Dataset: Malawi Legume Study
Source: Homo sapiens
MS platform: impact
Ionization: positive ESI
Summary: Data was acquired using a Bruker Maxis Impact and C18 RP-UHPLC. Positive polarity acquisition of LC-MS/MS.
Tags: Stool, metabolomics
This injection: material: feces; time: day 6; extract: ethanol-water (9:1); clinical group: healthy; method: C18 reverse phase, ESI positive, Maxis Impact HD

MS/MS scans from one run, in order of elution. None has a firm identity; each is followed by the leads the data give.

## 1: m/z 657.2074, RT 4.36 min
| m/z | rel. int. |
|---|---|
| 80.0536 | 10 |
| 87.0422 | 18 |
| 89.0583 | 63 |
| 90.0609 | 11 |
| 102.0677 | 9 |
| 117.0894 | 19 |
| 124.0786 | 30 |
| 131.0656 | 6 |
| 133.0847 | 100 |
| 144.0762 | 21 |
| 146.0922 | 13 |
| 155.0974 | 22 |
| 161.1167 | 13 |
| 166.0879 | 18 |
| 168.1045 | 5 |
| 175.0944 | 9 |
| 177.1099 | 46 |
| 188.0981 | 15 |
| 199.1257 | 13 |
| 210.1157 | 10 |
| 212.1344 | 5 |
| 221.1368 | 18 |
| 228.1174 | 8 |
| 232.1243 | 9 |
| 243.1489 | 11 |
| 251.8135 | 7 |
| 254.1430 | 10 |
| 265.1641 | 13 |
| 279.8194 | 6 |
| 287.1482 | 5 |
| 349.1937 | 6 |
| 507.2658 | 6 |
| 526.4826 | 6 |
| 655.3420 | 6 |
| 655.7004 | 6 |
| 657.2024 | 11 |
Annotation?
Low-mass fragments fit 161.1167 C8H17O3+, 144.0762 C5H10N3O2+. No formula scored well. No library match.

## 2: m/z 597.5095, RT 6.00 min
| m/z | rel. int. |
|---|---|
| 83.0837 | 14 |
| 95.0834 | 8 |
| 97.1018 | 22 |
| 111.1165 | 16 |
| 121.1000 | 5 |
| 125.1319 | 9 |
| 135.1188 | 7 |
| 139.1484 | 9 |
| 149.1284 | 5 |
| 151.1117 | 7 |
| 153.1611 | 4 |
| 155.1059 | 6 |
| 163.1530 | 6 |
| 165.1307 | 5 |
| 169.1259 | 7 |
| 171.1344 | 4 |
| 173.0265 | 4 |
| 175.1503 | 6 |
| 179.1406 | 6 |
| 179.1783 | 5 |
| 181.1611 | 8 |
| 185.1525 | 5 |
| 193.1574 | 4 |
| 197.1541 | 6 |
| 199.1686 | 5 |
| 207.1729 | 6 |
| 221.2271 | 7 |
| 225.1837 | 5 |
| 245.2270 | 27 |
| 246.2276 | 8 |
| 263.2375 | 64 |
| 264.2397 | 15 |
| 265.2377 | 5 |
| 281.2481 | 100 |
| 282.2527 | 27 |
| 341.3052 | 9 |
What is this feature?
Composition C36H69O6+; not identified further. This scan alone may not settle the call.

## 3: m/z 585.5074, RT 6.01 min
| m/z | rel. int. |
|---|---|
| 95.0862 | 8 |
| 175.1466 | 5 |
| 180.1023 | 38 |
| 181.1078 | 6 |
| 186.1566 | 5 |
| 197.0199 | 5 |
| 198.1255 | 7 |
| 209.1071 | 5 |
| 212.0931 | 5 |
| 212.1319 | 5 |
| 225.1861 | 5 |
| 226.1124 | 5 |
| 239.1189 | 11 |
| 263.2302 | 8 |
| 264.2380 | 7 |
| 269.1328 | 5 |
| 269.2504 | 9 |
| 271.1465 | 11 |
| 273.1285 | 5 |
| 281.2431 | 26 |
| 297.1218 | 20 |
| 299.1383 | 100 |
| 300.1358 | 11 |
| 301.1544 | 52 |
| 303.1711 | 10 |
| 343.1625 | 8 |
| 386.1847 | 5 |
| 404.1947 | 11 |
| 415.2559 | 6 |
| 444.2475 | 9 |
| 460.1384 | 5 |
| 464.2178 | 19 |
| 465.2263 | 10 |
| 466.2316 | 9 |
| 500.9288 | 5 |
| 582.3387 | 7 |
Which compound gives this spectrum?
Best ion formula, uncertain: C35H69O6+. This scan alone may not settle the call. Much of the strong signal is not assigned to this ion.

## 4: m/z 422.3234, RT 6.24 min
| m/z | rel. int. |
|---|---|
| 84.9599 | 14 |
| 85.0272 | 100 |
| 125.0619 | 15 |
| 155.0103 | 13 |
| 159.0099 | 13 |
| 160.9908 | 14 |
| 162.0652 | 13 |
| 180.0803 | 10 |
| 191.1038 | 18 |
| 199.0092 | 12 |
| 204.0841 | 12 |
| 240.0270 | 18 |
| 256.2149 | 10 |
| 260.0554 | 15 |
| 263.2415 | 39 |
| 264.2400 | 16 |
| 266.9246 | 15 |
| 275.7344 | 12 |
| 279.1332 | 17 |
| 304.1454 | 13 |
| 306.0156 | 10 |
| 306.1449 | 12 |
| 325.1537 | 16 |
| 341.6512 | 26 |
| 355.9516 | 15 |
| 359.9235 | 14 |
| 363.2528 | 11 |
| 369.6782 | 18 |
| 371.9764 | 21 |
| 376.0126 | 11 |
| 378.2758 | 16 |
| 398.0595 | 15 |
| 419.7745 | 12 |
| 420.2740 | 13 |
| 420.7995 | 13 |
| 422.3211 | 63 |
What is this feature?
Composition C23H45NNaO4+; not identified further. This ion alone may not settle the call. Much of the strong signal is not assigned to this ion.

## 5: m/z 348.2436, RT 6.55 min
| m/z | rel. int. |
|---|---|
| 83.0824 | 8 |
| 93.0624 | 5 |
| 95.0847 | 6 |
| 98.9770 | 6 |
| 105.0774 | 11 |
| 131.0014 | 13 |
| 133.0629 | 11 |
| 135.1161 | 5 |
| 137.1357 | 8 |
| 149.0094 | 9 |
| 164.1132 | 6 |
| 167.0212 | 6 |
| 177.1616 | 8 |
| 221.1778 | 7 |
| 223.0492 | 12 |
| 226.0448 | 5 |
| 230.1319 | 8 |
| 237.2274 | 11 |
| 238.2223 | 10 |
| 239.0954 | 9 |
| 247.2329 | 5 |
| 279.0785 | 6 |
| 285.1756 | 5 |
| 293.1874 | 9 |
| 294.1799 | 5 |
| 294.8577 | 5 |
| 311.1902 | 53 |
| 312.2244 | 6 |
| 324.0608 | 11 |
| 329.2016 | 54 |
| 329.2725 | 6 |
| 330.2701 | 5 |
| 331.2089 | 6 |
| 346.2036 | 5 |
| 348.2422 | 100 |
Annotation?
Low-mass fragments fit 135.1161 C10H15+, 95.0847 C7H11+. No formula scored well. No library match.

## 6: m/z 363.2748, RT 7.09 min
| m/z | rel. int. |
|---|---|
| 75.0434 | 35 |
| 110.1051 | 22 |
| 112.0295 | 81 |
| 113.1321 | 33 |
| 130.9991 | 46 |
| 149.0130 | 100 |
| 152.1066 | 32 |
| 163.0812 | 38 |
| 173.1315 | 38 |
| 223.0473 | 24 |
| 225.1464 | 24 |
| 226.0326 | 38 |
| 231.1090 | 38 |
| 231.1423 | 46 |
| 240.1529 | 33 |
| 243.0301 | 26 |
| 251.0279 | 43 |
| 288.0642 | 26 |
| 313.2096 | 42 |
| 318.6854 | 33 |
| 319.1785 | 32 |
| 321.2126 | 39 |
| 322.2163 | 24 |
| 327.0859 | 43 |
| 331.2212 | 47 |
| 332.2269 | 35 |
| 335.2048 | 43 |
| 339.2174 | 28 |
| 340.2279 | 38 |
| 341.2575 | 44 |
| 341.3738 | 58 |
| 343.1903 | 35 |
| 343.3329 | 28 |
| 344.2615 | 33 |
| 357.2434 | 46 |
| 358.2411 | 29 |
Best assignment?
Low-mass fragments fit 173.1315 C13H17+, 152.1066 C9H14NO+, 113.1321 C8H17+, 75.0434 C3H7O2+. No formula scored well. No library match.

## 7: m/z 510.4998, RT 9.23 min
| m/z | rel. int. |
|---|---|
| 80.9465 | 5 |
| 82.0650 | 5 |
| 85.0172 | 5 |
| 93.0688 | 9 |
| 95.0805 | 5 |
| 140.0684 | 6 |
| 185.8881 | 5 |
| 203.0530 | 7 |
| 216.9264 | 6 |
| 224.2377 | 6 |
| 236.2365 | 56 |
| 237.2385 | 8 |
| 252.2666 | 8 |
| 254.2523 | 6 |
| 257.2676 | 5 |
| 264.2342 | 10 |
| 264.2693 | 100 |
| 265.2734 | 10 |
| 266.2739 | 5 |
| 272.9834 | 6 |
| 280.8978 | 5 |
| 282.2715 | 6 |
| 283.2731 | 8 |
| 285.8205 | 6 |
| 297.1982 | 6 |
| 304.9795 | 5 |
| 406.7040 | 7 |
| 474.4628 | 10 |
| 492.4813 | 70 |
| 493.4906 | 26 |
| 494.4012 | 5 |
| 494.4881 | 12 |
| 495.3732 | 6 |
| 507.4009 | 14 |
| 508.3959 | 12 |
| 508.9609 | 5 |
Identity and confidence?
Low-mass fragments fit 93.0688 C7H9+, 82.0650 C5H8N+. No formula scored well. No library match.

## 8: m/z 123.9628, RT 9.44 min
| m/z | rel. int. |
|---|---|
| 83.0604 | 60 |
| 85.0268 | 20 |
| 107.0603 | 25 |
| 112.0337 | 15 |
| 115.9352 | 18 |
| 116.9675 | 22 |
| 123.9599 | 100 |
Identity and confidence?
No formula scored well. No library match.

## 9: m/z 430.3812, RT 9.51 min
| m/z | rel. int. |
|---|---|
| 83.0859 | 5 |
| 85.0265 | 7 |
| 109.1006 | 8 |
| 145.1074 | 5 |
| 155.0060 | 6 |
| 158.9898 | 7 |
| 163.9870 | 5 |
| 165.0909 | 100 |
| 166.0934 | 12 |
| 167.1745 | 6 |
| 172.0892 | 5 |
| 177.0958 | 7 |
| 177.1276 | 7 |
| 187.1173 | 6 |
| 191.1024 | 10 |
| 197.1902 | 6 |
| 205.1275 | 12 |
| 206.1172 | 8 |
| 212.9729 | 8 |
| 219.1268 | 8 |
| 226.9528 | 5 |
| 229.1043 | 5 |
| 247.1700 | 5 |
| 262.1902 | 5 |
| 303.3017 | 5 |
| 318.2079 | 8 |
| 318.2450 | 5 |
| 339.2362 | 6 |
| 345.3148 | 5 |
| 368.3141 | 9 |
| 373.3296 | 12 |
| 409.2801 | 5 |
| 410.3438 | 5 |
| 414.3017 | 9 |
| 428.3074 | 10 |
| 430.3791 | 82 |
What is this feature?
Low-mass fragments fit 165.0909 C10H13O2+, 145.1074 C5H13N4O+, 109.1006 C8H13+. No formula scored well. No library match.
